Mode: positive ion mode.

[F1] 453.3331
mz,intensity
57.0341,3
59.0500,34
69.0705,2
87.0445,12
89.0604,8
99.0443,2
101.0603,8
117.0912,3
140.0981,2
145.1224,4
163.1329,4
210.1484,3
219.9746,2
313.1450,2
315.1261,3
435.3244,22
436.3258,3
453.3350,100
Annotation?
Ion formula probably C23H50O6P+. Possibly formed in the source. Confidence 0.80. tR 571 s.
Fragment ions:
  57.0341 C3H5O+
  59.0500 C3H7O+
  69.0705 C5H9+
  87.0445 C4H7O2+
  99.0443 C5H7O2+
  101.0603 C5H9O2+
  117.0912 C6H13O2+
  145.1224 C8H17O2+
  163.1329 C8H19O3+
  435.3244 C23H48O5P+
  453.3350 C23H50O6P+ (precursor)

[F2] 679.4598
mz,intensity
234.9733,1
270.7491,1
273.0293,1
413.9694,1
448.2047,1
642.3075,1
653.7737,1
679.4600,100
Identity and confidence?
Ion formula C33H68NaO12+; adduct and structure open. This ion alone may not settle the call. tR 557 s.

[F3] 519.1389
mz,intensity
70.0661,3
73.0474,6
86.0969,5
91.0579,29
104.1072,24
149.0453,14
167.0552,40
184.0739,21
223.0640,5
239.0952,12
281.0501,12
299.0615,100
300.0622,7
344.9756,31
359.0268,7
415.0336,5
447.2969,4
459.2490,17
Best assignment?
By mass alone: 104.1072 C5H14NO+, 86.0969 C5H12N+. Possible markers: 104.1072 (choline). No confident formula. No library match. tR 566 s.

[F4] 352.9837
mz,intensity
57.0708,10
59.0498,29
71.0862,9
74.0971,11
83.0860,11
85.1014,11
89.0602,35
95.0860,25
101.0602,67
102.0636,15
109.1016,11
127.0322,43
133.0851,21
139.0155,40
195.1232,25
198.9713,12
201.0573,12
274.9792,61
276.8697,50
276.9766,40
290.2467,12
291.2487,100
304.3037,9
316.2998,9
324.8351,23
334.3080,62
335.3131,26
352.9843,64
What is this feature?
By mass alone: 109.1016 C8H13+, 101.0602 C5H9O2+, 95.0860 C7H11+, 89.0602 C4H9O2+, 85.1014 C6H13+, 83.0860 C6H11+, 74.0971 C4H12N+, 71.0862 C5H11+, 59.0498 C3H7O+. Possible markers: 89.0602 (polyethylene glycol unit). No confident formula. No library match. tR 559 s.

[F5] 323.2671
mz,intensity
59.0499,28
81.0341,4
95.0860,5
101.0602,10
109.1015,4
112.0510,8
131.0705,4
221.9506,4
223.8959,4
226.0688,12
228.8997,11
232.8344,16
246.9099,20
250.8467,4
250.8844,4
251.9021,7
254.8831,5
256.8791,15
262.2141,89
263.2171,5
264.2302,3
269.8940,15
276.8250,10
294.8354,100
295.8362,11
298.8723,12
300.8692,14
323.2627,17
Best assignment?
Ion formula probably C17H36N2NaO2+. Much of the strong signal is not assigned to this ion. tR 567 s.

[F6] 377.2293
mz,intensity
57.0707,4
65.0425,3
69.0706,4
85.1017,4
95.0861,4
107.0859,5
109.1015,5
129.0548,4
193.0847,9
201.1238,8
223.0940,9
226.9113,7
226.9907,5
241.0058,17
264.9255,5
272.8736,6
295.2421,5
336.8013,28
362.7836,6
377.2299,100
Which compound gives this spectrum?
Ion formula probably C20H34NaO5+. A better scan would help confirm this. tR 572 s.

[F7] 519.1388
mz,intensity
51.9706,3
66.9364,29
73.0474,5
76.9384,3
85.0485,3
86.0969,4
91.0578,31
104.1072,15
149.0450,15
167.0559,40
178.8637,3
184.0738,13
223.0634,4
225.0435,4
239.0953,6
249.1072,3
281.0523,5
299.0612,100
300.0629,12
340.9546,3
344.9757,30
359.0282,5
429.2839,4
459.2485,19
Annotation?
Reads as siloxane background ion. Confidence 0.95. tR 560 s.

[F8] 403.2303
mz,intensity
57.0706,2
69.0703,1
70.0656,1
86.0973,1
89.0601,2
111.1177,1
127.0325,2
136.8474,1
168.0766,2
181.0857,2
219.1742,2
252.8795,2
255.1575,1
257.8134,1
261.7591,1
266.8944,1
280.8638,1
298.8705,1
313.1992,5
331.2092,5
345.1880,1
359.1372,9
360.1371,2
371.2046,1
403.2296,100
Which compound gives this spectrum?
Mass differences fit CH4O to 371.2046. By mass alone: 168.0766 C7H10N3O2+, 111.1177 C8H15+, 89.0601 C4H9O2+, 70.0656 C4H8N+, 69.0703 C5H9+, 57.0706 C4H9+. Possible markers: 89.0601 (polyethylene glycol unit). No confident formula. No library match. tR 569 s.

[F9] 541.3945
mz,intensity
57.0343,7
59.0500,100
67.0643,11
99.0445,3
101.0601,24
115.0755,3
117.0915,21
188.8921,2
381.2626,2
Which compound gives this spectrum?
[M+H]+ of C27H56O10, probably PPG (9), CC(O)COC(C)COC(C)COC(C)COC(C)COC(C)COC(C)COC(C)COC(C)CO. Confidence 0.71. tR 569 s.
Chance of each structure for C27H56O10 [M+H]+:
  0.71 PPG (9), CC(O)COC(C)COC(C)COC(C)COC(C)COC(C)COC(C)COC(C)COC(C)CO
  0.29 something else
Fragment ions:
  57.0343 C3H5O+
  59.0500 C3H7O+
  101.0601 C5H9O2+
  117.0915 C6H13O2+

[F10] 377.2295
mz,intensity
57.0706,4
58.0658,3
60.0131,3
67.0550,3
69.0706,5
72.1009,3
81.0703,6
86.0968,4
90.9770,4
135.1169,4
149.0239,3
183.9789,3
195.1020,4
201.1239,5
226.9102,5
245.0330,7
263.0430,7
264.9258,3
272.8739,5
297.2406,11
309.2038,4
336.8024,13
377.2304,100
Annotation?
By mass alone: 135.1169 C10H15+, 86.0968 C5H12N+, 81.0703 C6H9+, 69.0706 C5H9+, 67.0550 C5H7+, 58.0658 C3H8N+, 57.0706 C4H9+. Possible markers: 86.0968 (leucine or isoleucine immonium). No confident formula. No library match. tR 560 s.

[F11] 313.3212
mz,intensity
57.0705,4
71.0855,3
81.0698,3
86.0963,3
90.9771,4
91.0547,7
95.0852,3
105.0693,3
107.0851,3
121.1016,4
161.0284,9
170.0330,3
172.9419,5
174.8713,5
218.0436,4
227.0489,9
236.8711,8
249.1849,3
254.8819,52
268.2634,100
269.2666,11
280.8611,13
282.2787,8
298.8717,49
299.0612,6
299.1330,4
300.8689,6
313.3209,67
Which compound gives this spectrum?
Ion C19H41N2O+, likely [M+H]+ of C19H40N2O; structure open. tR 567 s.

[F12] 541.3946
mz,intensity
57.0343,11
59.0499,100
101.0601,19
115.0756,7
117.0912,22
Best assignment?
[M+H]+ of C27H56O10, probably PPG (9), CC(O)COC(C)COC(C)COC(C)COC(C)COC(C)COC(C)COC(C)COC(C)CO. Confidence 0.71. tR 557 s.
Chance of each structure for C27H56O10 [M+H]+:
  0.71 PPG (9), CC(O)COC(C)COC(C)COC(C)COC(C)COC(C)COC(C)COC(C)COC(C)CO
  0.29 something else
Fragment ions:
  57.0343 C3H5O+
  59.0499 C3H7O+
  101.0601 C5H9O2+
  115.0756 C6H11O2+
  117.0912 C6H13O2+

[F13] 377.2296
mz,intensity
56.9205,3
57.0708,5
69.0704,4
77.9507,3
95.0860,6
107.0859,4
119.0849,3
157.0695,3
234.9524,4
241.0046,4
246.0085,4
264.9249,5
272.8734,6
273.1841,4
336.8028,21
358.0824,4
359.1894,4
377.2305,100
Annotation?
By mass alone: 107.0859 C8H11+, 95.0860 C7H11+, 69.0704 C5H9+. No confident formula. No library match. tR 567 s.

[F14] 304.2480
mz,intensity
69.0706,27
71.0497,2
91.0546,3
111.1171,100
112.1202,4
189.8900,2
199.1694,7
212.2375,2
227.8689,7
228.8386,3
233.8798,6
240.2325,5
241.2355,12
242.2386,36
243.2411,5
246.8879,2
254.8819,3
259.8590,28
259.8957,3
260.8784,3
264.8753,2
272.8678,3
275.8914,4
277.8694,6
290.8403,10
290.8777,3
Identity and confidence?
[M+NH4]+ of C16H30O4; best candidate, uncertain: 2,2,4-Trimethyl-1,3-pentadienol diisobutyrate, CC(C)C(=O)OCC(C)(C)C(OC(=O)C(C)C)C(C)C. Confidence 0.69. tR 560 s.
Chance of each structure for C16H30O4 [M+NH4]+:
  0.69 2,2,4-Trimethyl-1,3-pentadienol diisobutyrate, CC(C)C(=O)OCC(C)(C)C(OC(=O)C(C)C)C(C)C
  0.05 (3-butanoyloxy-2,2,4-trimethylpentyl) butanoate, CCCC(=O)OCC(C)(C)C(OC(=O)CCC)C(C)C
  0.26 something else
Fragment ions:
  69.0706 C5H9+
  111.1171 C8H15+
  199.1694 C12H23O2+
  240.2325 C15H30NO+

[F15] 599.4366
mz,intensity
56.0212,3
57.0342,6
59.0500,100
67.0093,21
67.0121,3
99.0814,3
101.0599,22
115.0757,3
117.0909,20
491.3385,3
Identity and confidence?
Tentatively CC(O)COC(C)COC(C)COC(C)COC(C)COCC(C)OCC(C)OCC(C)OCC(C)OCC(C)O or a related isomer (C30H62O11, [M+H]+). Confidence 0.52. tR 569 s.
Chance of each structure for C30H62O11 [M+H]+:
  0.30 PPG (10), CC(O)COC(C)COC(C)COC(C)COC(C)COC(C)COC(C)COC(C)COC(C)COC(C)CO
  0.13 CC(O)COC(C)COC(C)COC(C)COC(C)COCC(C)OCC(C)OCC(C)OCC(C)OCC(C)O
  0.57 something else
Fragment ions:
  57.0342 C3H5O+
  59.0500 C3H7O+
  101.0599 C5H9O2+
  117.0909 C6H13O2+

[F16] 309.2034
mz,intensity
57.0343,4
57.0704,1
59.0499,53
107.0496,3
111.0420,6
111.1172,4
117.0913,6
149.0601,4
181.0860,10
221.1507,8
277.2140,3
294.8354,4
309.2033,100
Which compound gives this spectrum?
[M+Na]+ of C16H30O4; best candidate, uncertain: 2,2,4-Trimethyl-1,3-pentadienol diisobutyrate, CC(C)C(=O)OCC(C)(C)C(OC(=O)C(C)C)C(C)C. Confidence 0.52. tR 560 s.
Chance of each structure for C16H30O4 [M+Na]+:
  0.52 2,2,4-Trimethyl-1,3-pentadienol diisobutyrate, CC(C)C(=O)OCC(C)(C)C(OC(=O)C(C)C)C(C)C
  0.48 something else
Fragment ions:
  57.0343 C3H5O+
  59.0499 C3H7O+
  107.0496 C7H7O+
  111.0420 C4H8NaO2+
  111.1172 C8H15+
  117.0913 C6H13O2+
  309.2033 C16H30NaO4+ (precursor)

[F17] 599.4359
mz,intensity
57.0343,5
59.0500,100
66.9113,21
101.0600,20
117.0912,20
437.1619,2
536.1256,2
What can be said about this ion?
Tentatively CC(O)COC(C)COC(C)COC(C)COC(C)COCC(C)OCC(C)OCC(C)OCC(C)OCC(C)O or a related isomer (C30H62O11, [M+H]+). Confidence 0.52. tR 564 s.
Chance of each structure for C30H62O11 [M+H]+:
  0.30 PPG (10), CC(O)COC(C)COC(C)COC(C)COC(C)COC(C)COC(C)COC(C)COC(C)COC(C)CO
  0.13 CC(O)COC(C)COC(C)COC(C)COC(C)COCC(C)OCC(C)OCC(C)OCC(C)OCC(C)O
  0.57 something else
Fragment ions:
  57.0343 C3H5O+
  59.0500 C3H7O+
  101.0600 C5H9O2+
  117.0912 C6H13O2+

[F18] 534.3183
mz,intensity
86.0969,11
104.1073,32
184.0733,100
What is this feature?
Likely the lipid PC 18:2 (C26H48NO8P, [M+H]+). Confidence 0.88. tR 562 s.
Fragment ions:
  86.0969 C5H12N+
  104.1073 C5H14NO+
  184.0733 C5H15NO4P+

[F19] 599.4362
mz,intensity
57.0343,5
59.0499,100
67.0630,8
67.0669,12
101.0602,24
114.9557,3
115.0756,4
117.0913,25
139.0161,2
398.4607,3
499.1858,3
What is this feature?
Tentatively CC(O)COC(C)COC(C)COC(C)COC(C)COCC(C)OCC(C)OCC(C)OCC(C)OCC(C)O or a related isomer (C30H62O11, [M+H]+). Confidence 0.52. tR 558 s.
Chance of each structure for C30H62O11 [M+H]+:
  0.30 PPG (10), CC(O)COC(C)COC(C)COC(C)COC(C)COC(C)COC(C)COC(C)COC(C)COC(C)CO
  0.13 CC(O)COC(C)COC(C)COC(C)COC(C)COCC(C)OCC(C)OCC(C)OCC(C)OCC(C)O
  0.57 something else
Fragment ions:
  57.0343 C3H5O+
  59.0499 C3H7O+
  101.0602 C5H9O2+
  115.0756 C6H11O2+
  117.0913 C6H13O2+

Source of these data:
Source: Bathymodiolus azoricus
Instrument: Q Exactive
Preparation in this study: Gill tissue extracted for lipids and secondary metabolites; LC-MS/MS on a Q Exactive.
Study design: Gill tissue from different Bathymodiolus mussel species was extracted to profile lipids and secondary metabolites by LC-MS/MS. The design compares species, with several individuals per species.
Material: gill tissue
Title: Bathymodiolus comp
